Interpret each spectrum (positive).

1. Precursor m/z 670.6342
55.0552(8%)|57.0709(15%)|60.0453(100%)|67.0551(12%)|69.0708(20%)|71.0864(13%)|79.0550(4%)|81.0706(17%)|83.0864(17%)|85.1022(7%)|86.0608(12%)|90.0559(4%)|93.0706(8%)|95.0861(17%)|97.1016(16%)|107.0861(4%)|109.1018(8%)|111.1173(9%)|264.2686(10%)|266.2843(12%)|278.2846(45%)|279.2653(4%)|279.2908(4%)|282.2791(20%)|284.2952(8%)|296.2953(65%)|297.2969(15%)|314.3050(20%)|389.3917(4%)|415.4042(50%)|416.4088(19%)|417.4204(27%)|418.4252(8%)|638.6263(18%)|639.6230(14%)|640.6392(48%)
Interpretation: Likely the lipid Cer 41:0;O4 (C41H83NO5, [M+H]+). tR 1209 s.
Annotated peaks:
  55.0552 C4H7+
  57.0709 C4H9+
  60.0453 C2H6NO+
  67.0551 C5H7+
  69.0708 C5H9+
  71.0864 C5H11+
  79.0550 C6H7+
  81.0706 C6H9+
  83.0864 C6H11+
  85.1022 C6H13+
  86.0608 C4H8NO+
  93.0706 C7H9+
  95.0861 C7H11+
  97.1016 C7H13+
  109.1018 C8H13+
  111.1173 C8H15+
  264.2686 C18H34N+
  266.2843 C18H36N+
  278.2846 C19H36N+
  282.2791 C18H36NO+
  284.2952 C18H38NO+
  296.2953 C19H38NO+

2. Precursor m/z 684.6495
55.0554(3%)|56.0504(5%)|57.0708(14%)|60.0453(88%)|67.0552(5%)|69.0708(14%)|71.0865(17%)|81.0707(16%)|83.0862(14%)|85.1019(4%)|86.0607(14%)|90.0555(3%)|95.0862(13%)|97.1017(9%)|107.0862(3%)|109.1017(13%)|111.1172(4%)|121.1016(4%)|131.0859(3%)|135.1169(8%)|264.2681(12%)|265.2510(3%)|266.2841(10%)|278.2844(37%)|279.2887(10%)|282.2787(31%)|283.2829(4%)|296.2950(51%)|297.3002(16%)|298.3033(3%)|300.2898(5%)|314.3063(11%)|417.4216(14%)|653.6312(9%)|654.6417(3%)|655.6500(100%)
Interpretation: Likely the lipid Cer 42:0;O4 (C42H85NO5, [M+H]+). tR 1227 s.
Annotated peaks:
  56.0504 C3H6N+
  57.0708 C4H9+
  60.0453 C2H6NO+
  67.0552 C5H7+
  69.0708 C5H9+
  71.0865 C5H11+
  81.0707 C6H9+
  83.0862 C6H11+
  86.0607 C4H8NO+
  95.0862 C7H11+
  97.1017 C7H13+
  109.1017 C8H13+
  111.1172 C8H15+
  135.1169 C10H15+
  266.2841 C18H36N+
  278.2844 C19H36N+
  296.2950 C19H38NO+
  300.2898 C18H38NO2+
  314.3063 C19H40NO2+

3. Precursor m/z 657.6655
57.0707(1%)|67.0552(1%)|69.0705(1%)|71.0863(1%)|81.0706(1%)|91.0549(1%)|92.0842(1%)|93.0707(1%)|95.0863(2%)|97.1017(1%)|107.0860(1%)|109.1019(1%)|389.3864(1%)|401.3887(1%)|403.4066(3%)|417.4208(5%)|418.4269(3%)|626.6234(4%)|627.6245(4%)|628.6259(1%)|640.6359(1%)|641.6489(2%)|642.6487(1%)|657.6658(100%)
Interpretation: By mass alone: 109.1019 C8H13+, 107.0860 C8H11+, 97.1017 C7H13+, 95.0863 C7H11+, 93.0707 C7H9+, 91.0549 C7H7+, 81.0706 C6H9+, 71.0863 C5H11+, 69.0705 C5H9+, 57.0707 C4H9+. No confident formula. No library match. tR 1215 s.

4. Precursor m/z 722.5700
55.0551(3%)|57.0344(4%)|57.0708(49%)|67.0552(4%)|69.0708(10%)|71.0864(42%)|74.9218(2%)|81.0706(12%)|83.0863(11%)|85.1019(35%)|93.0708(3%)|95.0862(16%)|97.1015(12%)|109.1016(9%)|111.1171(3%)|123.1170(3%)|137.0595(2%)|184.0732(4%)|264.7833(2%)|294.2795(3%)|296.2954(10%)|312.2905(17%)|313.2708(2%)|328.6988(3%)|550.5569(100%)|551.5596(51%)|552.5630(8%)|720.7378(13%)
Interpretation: By mass alone: 109.1016 C8H13+, 97.1015 C7H13+, 95.0862 C7H11+, 85.1019 C6H13+, 83.0863 C6H11+, 81.0706 C6H9+, 71.0864 C5H11+, 69.0708 C5H9+. No confident formula. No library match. tR 1229 s.

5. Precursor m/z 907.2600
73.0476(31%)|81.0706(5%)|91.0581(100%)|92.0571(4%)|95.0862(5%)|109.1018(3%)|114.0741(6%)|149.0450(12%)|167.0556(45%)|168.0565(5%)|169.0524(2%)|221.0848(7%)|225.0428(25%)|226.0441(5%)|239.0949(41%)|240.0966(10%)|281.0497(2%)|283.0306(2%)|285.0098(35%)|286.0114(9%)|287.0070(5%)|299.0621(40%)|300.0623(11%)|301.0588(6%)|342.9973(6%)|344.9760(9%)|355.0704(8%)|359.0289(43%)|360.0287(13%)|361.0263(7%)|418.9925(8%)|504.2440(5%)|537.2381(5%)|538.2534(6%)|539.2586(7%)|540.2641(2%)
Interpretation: Reads as siloxane background ion. tR 1221 s.

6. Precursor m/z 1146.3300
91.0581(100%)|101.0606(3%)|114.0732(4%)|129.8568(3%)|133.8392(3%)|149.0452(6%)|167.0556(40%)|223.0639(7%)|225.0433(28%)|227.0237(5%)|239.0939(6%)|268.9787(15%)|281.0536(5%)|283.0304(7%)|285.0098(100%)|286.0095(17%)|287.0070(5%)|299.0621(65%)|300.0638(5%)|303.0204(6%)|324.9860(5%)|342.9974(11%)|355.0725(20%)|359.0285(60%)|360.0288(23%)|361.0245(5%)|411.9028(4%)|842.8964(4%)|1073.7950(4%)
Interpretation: Reads as siloxane background ion. tR 1231 s.

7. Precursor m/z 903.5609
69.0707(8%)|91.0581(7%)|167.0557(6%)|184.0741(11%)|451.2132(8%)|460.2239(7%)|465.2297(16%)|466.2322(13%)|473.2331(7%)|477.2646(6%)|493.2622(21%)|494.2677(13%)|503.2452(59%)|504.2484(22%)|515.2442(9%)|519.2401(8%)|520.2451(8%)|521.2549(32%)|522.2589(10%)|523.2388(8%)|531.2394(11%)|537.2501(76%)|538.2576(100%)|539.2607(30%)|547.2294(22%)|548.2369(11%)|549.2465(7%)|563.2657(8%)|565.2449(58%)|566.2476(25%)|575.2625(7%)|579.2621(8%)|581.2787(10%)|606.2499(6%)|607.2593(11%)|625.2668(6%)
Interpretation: [M+H]+ of C55H74N4O7; a weak lead is C=Cc1c(C)c2cc3nc(c4c5nc(cc6[nH]c(cc1[nH]2)c(C)c6CC)C(C)=C5C(=O)OC4(O)C(=O)OC)C(CCC(=O)OCC=C(C)CCCC(C)CCCC(C)CCCC(C)C)C3C or something close to it. Likely class: Tetrapyrroles and derivatives. tR 1207 s.
Possible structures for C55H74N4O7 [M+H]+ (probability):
  C=Cc1c(C)c2cc3nc(c4c5nc(cc6[nH]c(cc1[nH]2)c(C)c6CC)C(C)=C5C(=O)OC4(O)C(=O)OC)C(CCC(=O)OCC=C(C)CCCC(C)CCCC(C)CCCC(C)C)C3C (0.60)
  not listed (0.40)
Annotated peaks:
  69.0707 C5H9+
  167.0557 C5H11O6+
  184.0741 C9H12O4+•
  460.2239 C27H30N3O4+
  466.2322 C35H30O+•
  473.2331 C30H33O5+
  477.2646 C30H37O5+
  494.2677 C28H36N3O5+
  520.2451 C29H34N3O6+
  537.2501 C32H33N4O4+
  538.2576 C29H36N3O7+
  563.2657 C34H35N4O4+
  565.2449 C33H33N4O5+
  579.2621 C34H35N4O5+
  581.2787 C34H37N4O5+
  606.2499 C37H36NO7+
  607.2593 C35H35N4O6+
  625.2668 C35H37N4O7+

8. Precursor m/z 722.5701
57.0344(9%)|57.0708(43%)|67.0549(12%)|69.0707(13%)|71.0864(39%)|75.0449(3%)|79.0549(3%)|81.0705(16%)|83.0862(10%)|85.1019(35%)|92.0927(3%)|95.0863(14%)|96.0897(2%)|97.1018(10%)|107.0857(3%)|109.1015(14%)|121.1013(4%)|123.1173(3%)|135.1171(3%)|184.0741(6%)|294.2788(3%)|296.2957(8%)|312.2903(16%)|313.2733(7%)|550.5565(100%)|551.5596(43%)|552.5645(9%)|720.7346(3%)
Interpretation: Formula candidates: C39H81NO8P+, score 0.83. Top candidate: [M+H]+ of C39H80NO8P. Assuming C39H81NO8P+: fragments: 550.5565 C36H72NO2+, 312.2903 C19H38NO2+, 296.2957 C19H38NO+, 184.0741 C5H15NO4P+, 109.1015 C8H13+, 97.1018 C7H13+, 95.0863 C7H11+, 85.1019 C6H13+, 83.0862 C6H11+, 81.0705 C6H9+, 71.0864 C5H11+, 69.0707 C5H9+, 67.0549 C5H7+, 57.0708 C4H9+, 57.0344 C3H5O+. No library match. tR 1206 s.

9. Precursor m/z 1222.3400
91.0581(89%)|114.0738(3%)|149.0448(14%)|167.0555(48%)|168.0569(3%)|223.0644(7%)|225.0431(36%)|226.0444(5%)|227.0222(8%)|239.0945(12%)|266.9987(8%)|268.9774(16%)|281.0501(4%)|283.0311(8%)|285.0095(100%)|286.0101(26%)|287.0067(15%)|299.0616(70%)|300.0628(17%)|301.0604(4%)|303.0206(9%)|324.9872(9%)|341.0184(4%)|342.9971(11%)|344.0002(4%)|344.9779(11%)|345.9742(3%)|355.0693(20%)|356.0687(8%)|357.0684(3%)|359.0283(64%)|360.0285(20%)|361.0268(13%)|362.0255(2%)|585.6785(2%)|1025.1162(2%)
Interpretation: Reads as siloxane background ion. tR 1229 s.

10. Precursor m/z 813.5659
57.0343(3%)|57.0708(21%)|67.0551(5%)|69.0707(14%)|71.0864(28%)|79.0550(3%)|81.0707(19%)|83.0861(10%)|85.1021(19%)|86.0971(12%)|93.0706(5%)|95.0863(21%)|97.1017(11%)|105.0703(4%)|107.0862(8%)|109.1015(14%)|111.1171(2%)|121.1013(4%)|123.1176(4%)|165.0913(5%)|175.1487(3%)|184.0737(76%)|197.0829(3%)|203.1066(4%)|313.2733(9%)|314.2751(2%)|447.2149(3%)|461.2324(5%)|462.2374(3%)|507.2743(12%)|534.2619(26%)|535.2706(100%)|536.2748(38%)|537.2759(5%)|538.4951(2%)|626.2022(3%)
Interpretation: By mass alone: 109.1015 C8H13+, 107.0862 C8H11+, 97.1017 C7H13+, 95.0863 C7H11+, 93.0706 C7H9+, 86.0971 C5H12N+, 85.1021 C6H13+, 83.0861 C6H11+, 81.0707 C6H9+, 71.0864 C5H11+, 69.0707 C5H9+, 57.0708 C4H9+. No confident formula. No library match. tR 1234 s.

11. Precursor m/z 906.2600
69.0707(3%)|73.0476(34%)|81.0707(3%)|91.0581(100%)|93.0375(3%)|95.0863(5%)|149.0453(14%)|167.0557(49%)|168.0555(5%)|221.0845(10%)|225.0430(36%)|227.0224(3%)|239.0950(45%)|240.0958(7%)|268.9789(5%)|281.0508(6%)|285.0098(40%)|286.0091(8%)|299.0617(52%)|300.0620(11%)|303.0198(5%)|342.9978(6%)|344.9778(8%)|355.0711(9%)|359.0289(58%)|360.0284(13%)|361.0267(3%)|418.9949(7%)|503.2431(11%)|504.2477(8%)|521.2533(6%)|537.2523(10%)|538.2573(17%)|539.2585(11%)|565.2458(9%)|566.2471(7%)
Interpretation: Reads as siloxane background ion. tR 1228 s.

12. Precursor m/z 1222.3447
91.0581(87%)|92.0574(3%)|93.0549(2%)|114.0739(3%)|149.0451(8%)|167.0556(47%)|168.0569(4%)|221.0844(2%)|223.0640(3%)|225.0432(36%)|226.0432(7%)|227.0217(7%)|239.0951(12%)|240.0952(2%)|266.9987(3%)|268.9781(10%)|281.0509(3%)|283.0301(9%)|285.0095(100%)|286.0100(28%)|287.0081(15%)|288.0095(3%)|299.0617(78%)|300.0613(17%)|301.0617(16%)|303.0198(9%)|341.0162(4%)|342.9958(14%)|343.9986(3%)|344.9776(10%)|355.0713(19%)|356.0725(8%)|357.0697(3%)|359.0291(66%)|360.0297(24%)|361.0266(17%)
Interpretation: Reads as siloxane background ion. tR 1206 s.

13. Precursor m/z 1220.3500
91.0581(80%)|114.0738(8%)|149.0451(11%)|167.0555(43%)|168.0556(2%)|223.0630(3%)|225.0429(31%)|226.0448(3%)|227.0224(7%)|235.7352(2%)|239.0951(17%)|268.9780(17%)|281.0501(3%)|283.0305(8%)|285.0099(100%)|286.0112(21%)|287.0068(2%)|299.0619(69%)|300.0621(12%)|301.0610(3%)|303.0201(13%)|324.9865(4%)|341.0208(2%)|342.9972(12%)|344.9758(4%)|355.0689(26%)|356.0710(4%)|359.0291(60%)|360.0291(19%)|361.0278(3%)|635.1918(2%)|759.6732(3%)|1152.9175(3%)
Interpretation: Reads as siloxane background ion. tR 1231 s.

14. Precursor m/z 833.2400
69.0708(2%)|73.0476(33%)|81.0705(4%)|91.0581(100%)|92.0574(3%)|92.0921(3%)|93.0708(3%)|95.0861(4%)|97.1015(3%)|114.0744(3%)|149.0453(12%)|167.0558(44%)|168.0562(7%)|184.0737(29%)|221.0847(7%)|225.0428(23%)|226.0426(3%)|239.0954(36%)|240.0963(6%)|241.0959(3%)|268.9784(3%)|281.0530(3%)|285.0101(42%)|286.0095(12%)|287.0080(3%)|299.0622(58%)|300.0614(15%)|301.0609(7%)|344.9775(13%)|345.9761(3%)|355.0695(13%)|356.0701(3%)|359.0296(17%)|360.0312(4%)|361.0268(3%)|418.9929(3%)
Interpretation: Reads as siloxane background ion. tR 1200 s.

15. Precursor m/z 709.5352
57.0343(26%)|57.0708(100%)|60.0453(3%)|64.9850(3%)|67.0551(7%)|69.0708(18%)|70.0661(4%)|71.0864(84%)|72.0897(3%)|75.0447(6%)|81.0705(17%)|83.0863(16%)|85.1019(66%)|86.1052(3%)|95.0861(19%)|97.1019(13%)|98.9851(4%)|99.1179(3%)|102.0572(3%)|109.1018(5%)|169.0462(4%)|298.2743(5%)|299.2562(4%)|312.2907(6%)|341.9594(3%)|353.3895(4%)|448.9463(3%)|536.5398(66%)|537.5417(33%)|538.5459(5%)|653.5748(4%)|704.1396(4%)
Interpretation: Best ion formula, uncertain: C38H78O9P+. tR 1230 s.
Annotated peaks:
  57.0343 C3H5O+
  57.0708 C4H9+
  67.0551 C5H7+
  69.0708 C5H9+
  71.0864 C5H11+
  75.0447 C3H7O2+
  81.0705 C6H9+
  83.0863 C6H11+
  85.1019 C6H13+
  95.0861 C7H11+
  97.1019 C7H13+
  109.1018 C8H13+

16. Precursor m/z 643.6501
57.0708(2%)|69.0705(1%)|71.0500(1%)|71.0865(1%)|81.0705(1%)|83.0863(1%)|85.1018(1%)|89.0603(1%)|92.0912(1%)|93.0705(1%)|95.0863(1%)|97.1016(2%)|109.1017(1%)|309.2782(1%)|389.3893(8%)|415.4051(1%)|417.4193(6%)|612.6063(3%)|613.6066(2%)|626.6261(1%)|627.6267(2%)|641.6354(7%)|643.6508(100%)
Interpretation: Best ion formula, uncertain: C43H83N2O+. tR 1211 s.
Annotated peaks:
  57.0708 C4H9+
  69.0705 C5H9+
  71.0500 C4H7O+
  71.0865 C5H11+
  81.0705 C6H9+
  83.0863 C6H11+
  85.1018 C6H13+
  93.0705 C7H9+
  95.0863 C7H11+
  97.1016 C7H13+
  109.1017 C8H13+
  389.3893 C26H49N2+
  415.4051 C28H51N2+
  613.6066 C41H77N2O+
  626.6261 C43H80NO+
  643.6508 C43H83N2O+ (precursor)

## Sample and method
Sample origin: Theonella swinhoei
Acquired on: Q Exactive
Preparation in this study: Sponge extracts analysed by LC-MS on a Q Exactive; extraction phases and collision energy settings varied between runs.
Run details: extract: 3-phase extraction
Dataset: Theonella swinhoei (white chemotype)
